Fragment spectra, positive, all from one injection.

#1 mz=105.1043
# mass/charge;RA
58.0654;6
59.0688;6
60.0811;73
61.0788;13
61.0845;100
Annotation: Small ions: 60.0811 C3H10N+, 58.0654 C3H8N+. The spectrum may be mixed. RT 321 s. CE 30.

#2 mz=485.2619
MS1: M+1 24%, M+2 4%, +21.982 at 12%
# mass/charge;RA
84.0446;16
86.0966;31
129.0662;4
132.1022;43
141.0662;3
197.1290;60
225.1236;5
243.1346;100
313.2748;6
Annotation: Tentative composition C22H37N4O8+. Class: Carboxylic acids and derivatives. Estimated probability 0.90. RT 325 s. CE 30.
Peaks: 313.2748 C19H37O3+; 243.1346 C11H19N2O4+; 225.1236 C11H17N2O3+; 197.1290 C10H17N2O2+; 132.1022 C6H14NO2+; 129.0662 C5H9N2O2+; 86.0966 C5H12N+; 84.0446 C4H6NO+

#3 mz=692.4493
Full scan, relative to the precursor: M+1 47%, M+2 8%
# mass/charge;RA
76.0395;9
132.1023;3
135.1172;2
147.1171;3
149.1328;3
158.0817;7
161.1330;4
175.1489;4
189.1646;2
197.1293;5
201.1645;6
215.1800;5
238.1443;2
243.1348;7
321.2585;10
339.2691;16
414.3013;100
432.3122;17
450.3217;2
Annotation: Tentative composition C37H62N3O9+. Estimated probability 0.70. RT 325 s. CE 30.
Peaks: 432.3122 C26H42NO4+; 414.3013 C26H40NO3+; 339.2691 C24H35O+; 321.2585 C24H33+; 243.1348 C11H19N2O4+; 215.1800 C16H23+; 201.1645 C15H21+; 197.1293 C10H17N2O2+; 158.0817 C7H12NO3+; 76.0395 C2H6NO2+

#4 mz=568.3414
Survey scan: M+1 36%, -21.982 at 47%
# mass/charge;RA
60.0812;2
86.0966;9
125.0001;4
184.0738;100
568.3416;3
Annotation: Likely the lipid LPC 22:6 (C30H50NO7P, [M+H]+). Estimated probability 0.84. RT 327 s. CE 30.
Peaks: 568.3416 precursor; 184.0738 C5H15NO4P+; 86.0966 C5H12N+

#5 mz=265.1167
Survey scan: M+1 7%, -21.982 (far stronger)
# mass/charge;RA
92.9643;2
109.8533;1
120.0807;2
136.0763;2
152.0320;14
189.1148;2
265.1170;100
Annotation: Likely formula C11H18N2O4 ([M+Na]+, ion C11H18N2NaO4+). Another ion of the same compound would help confirm this. Estimated probability 0.79. RT 327 s. CE 30.
Peaks: 265.1170 precursor; 152.0320 C5H7NNaO3+; 136.0763 C8H10NO+; 120.0807 C8H10N+

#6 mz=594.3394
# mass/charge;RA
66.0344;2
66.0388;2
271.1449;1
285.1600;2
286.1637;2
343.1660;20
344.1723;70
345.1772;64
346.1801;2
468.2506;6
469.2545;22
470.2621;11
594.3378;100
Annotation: Tentative composition C33H45N4O6+. The selected precursor is its M+1 isotope peak. RT 332 s. CE 30.

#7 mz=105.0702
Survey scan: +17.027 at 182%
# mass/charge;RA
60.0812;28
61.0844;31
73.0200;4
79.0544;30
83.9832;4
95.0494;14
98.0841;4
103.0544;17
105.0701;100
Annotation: Ion formula C8H9+; adduct and structure open. This scan alone may not settle the call. RT 332 s. CE 30.

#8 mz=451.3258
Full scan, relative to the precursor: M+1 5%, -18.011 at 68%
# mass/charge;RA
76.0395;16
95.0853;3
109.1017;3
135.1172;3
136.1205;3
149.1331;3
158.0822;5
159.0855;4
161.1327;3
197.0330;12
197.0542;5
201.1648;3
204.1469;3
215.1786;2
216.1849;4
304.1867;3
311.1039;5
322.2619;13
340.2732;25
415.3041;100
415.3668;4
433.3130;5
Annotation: Ion formula C26H44NO5+; adduct and structure open. The selected precursor is its M+1 isotope peak. RT 337 s. CE 30.

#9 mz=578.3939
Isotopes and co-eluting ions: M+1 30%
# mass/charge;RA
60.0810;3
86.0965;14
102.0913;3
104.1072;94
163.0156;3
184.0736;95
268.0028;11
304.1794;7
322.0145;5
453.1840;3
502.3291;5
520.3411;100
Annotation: Small ions: 104.1072 C5H14NO+, 86.0965 C5H12N+. RT 337 s. CE 30.

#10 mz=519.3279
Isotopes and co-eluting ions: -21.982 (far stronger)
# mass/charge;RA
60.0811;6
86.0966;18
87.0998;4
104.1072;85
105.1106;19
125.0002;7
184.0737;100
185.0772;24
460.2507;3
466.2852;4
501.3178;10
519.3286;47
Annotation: Tentatively the lipid LPC 18:3 (C26H48NO7P, [M+H]+). The selected precursor is its M+1 isotope peak. Estimated probability 0.66. RT 339 s. CE 30.

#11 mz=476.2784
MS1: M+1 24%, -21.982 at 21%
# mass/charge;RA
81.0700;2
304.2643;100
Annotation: Tentatively GP-NAE 18:3, CCC=CCC=CCC=CCCCCCCCC(=O)NCCOP(=O)(O)OCC(O)CO or a related isomer (C23H42NO7P, [M+H]+). Class: Glycerophospholipids. Estimated probability 0.69. RT 343 s. CE 30.
Ranked candidates for C23H42NO7P [M+H]+: GP-NAE 18:3, CCC=CCC=CCC=CCCCCCCCC(=O)NCCOP(=O)(O)OCC(O)CO 69%; other 31%
Peaks: 304.2643 C20H34NO+

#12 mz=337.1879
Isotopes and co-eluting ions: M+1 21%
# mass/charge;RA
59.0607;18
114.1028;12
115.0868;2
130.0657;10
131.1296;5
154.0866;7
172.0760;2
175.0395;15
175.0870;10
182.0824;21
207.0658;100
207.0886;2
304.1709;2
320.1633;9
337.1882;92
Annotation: Likely Sinapoylagmatine, COc1cc(C=CC(=O)NCCCCN=C(N)N)cc(OC)c1O or a close isomer (C16H24N4O4, [M+H]+). Class: Cinnamic acids and derivatives. Estimated probability 0.81. RT 349 s. CE 30.
Ranked candidates for C16H24N4O4 [M+H]+: Sinapoylagmatine, COc1cc(C=CC(=O)NCCCCN=C(N)N)cc(OC)c1O 47%; other 53%
Peaks: 337.1882 precursor; 207.0658 C11H11O4+; 182.0824 C9H12NO3+; 175.0870 C10H11N2O+; 175.0395 C10H7O3+; 154.0866 C8H12NO2+; 131.1296 C5H15N4+; 130.0657 C9H8N+; 114.1028 C5H12N3+; 59.0607 C2H7N2+

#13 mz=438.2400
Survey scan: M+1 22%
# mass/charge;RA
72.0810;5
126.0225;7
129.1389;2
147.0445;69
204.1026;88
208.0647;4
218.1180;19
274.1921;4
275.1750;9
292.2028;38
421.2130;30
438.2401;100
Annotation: Tentatively Dicoumaroyl Spermidine, O=C(C=Cc1ccc(O)cc1)NCCCCNCCCNC(=O)C=Cc1ccc(O)cc1 (C25H31N3O4, [M+H]+). Estimated probability 0.51. RT 357 s. CE 30.
Ranked candidates for C25H31N3O4 [M+H]+: Dicoumaroyl Spermidine, O=C(C=Cc1ccc(O)cc1)NCCCCNCCCNC(=O)C=Cc1ccc(O)cc1 51%; O=C1CC(c2ccc(O)cc2)NCCCN(C(=O)C=Cc2ccc(O)cc2)CCCCN1 9%; O=C1CC(c2ccc(O)cc2)NCCCCN(C(=O)C=Cc2ccc(O)cc2)CCCN1 (in silico) 3%; other 37%
Peaks: 438.2401 precursor; 421.2130 C25H29N2O4+; 292.2028 C16H26N3O2+; 274.1921 C16H24N3O+; 218.1180 C13H16NO2+; 204.1026 C12H14NO2+; 147.0445 C9H7O2+; 72.0810 C4H10N+

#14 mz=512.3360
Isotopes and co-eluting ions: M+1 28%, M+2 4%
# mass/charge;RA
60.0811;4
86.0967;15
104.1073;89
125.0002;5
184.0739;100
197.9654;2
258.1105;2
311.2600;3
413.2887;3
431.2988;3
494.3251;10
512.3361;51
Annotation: Tentatively the lipid LPC 16:0;O (C24H50NO8P, [M+H]+). Estimated probability 0.99. RT 360 s. CE 30.
Peaks: 512.3361 precursor; 494.3251 C24H49NO7P+; 184.0739 C5H15NO4P+; 125.0002 C2H6O4P+; 104.1073 C5H14NO+; 86.0967 C5H12N+

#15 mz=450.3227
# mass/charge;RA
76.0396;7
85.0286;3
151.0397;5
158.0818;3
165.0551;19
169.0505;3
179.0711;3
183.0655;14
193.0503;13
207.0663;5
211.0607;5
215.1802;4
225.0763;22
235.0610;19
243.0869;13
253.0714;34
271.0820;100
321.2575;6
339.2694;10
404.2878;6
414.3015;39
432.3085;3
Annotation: Ion formula C26H44NO5+; adduct and structure open. The spectrum may be mixed. RT 363 s. CE 30.

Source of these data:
Sample origin: Homo sapiens
MS platform: Thermo Q Exactive Plus Orbitrap
Study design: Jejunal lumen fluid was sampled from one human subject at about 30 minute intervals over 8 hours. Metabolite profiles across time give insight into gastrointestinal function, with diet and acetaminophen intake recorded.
Method: HILIC, positive mode
Time: time point 11
Material: jejunum lumen supernatant
Run details: factor: Time point 11
Data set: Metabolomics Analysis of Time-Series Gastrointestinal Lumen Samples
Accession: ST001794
